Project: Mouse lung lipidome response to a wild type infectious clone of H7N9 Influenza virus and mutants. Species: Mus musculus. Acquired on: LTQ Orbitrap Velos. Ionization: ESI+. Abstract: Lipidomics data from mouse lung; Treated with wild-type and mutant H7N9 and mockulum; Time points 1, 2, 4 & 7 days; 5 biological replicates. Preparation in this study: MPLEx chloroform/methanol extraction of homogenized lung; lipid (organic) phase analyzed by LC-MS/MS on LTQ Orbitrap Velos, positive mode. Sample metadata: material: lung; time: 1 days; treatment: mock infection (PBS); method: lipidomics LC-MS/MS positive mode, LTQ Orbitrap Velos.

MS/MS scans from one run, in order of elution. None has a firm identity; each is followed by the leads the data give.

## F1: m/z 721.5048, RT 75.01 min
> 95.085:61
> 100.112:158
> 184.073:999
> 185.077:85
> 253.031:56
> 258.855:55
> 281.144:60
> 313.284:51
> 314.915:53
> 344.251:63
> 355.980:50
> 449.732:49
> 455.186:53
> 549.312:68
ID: By mass alone: 100.112 C6H14N+, 95.085 C7H11+.

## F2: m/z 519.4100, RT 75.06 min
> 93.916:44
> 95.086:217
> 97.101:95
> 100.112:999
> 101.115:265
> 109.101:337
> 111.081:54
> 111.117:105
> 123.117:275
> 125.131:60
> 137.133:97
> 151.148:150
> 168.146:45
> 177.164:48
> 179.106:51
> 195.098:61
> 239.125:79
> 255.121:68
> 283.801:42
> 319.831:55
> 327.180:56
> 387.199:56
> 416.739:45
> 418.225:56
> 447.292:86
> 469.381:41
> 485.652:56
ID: By mass alone: 151.148 C11H19+, 137.133 C10H17+, 123.117 C9H15+, 111.117 C8H15+, 111.081 C7H11O+, 109.101 C8H13+, 100.112 C6H14N+, 97.101 C7H13+, 95.086 C7H11+.

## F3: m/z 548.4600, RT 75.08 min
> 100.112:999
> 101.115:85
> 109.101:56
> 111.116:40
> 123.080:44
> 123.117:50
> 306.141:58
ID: By mass alone: 123.117 C9H15+, 109.101 C8H13+, 100.112 C6H14N+.

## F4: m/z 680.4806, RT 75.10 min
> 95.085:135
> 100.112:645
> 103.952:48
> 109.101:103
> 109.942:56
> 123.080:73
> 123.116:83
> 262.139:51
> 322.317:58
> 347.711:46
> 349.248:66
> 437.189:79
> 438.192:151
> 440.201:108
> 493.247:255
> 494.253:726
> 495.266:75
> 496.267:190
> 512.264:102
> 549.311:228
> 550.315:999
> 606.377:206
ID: By mass alone: 109.101 C8H13+, 100.112 C6H14N+, 95.085 C7H11+.

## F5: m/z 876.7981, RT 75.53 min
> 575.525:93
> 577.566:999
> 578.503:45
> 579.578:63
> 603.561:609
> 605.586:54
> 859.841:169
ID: Composition C55H106NO6+; not identified further. This scan alone may not settle the call.

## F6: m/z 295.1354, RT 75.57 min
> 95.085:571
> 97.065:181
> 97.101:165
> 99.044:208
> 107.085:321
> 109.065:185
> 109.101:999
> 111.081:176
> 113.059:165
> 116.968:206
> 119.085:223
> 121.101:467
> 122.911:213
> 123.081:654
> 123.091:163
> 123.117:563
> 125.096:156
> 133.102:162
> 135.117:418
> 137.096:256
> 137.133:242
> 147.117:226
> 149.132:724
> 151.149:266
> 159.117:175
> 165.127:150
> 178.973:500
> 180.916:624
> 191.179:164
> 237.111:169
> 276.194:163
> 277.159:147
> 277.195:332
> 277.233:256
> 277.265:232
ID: By mass alone: 159.117 C12H15+, 151.149 C11H19+, 149.132 C11H17+, 147.117 C11H15+, 137.133 C10H17+, 137.096 C9H13O+, 135.117 C10H15+, 133.102 C10H13+, 123.117 C9H15+, 123.091 C7H11N2+, 123.081 C8H11O+, 121.101 C9H13+, 119.085 C9H11+, 111.081 C7H11O+, 109.101 C8H13+, 109.065 C7H9O+, 107.085 C8H11+, 97.101 C7H13+, 95.085 C7H11+. Candidate ion formulas, none certain: C16H23O3S+ (score 0.35, explains 72%).

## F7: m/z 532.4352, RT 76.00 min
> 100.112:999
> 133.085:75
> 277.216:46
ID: Ion formula probably C33H58NO4+. This scan alone may not settle the call.
Peak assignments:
  277.216 C18H29O2+
  100.112 C6H14N+

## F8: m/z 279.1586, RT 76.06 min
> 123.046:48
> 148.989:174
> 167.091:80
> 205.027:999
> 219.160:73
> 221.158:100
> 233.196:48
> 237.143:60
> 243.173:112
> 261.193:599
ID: Composition C16H23O4+; not identified further. This scan alone may not settle the call. Much of the strong signal is not assigned to this ion.

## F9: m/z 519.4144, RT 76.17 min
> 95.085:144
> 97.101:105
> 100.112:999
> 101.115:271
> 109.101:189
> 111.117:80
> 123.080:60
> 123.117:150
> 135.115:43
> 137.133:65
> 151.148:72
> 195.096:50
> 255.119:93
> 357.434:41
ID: Candidate ion formulas, none certain: C31H55N2O4+ (score 0.64, explains 68%). Top candidate: [M+H]+ of C31H54N2O4. Under C31H55N2O4+: fragments: 151.148 C11H19+, 137.133 C10H17+, 123.117 C9H15+, 123.080 C8H11O+, 111.117 C8H15+, 109.101 C8H13+, 100.112 C6H14N+, 97.101 C7H13+, 95.085 C7H11+.

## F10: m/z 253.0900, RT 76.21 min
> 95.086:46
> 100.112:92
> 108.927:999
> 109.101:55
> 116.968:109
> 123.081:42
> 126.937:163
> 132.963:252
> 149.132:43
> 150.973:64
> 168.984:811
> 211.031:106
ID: By mass alone: 109.101 C8H13+.

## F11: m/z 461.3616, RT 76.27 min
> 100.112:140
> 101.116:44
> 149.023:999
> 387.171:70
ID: Likely formula C29H48O4 ([M+H]+, ion C29H49O4+).
Peak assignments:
  149.023 C8H5O3+
Structure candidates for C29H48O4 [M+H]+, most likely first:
  1-O-decyl 2-O-undecyl benzene-1,2-dicarboxylate, CCCCCCCCCCCOC(=O)c1ccccc1C(=O)OCCCCCCCCCC, p=0.16
  2-henicosoxycarbonylbenzoic acid, CCCCCCCCCCCCCCCCCCCCCOC(=O)c1ccccc1C(=O)O, p=0.10
  2-O-heptan-2-yl 1-O-tetradecyl benzene-1,2-dicarboxylate, CCCCCCCCCCCCCCOC(=O)c1ccccc1C(=O)OC(C)CCCCC, p=0.03
  something else, p=0.71

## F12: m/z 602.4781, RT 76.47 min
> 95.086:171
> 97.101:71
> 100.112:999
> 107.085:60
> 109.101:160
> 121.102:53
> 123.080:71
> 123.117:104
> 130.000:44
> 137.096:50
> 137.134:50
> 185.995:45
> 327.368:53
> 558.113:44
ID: Candidate ion formulas, none certain: C37H64NO5+ (score 0.57, explains 80%). Under C37H64NO5+: main product ions: 137.096 C9H13O+, 123.117 C9H15+, 123.080 C8H11O+, 121.102 C9H13+, 109.101 C8H13+, 107.085 C8H11+, 97.101 C7H13+, 95.086 C7H11+.

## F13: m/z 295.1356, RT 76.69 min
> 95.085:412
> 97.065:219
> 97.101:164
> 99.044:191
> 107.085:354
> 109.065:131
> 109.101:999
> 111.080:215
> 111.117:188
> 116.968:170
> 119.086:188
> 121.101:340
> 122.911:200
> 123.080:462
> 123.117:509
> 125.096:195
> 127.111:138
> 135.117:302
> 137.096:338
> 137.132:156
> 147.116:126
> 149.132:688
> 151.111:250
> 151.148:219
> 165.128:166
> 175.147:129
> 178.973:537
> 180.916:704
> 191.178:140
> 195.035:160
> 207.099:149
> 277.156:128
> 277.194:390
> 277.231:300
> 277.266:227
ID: By mass alone: 165.128 C11H17O+, 151.148 C11H19+, 149.132 C11H17+, 147.116 C11H15+, 137.132 C10H17+, 137.096 C9H13O+, 135.117 C10H15+, 123.117 C9H15+, 123.080 C8H11O+, 121.101 C9H13+, 119.086 C9H11+, 111.117 C8H15+, 109.101 C8H13+, 109.065 C7H9O+, 107.085 C8H11+, 99.044 C5H7O2+, 97.101 C7H13+, 97.065 C6H9O+, 95.085 C7H11+.

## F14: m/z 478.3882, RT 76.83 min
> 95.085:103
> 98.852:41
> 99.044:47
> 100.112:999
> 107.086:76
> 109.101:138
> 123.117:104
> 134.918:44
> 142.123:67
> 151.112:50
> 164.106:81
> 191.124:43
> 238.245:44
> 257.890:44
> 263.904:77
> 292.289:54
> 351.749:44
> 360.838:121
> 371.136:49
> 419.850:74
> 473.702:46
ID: Ion formula probably C29H52NO4+. This ion alone may not settle the call.
Peak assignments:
  151.112 C10H15O+
  123.117 C9H15+
  109.101 C8H13+
  107.086 C8H11+
  99.044 C5H7O2+
  95.085 C7H11+

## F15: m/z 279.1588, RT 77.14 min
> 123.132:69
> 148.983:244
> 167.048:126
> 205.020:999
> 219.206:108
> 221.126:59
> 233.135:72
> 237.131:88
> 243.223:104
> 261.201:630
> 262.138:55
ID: Composition C16H23O4+; not identified further. This scan alone may not settle the call. Much of the strong signal is not assigned to this ion.

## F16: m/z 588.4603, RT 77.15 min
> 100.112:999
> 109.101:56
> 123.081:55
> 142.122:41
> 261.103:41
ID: Ion formula probably C36H62NO5+. This scan alone may not settle the call.
Peak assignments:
  142.122 C8H16NO+
  123.081 C8H11O+
  109.101 C8H13+
  100.112 C6H14N+
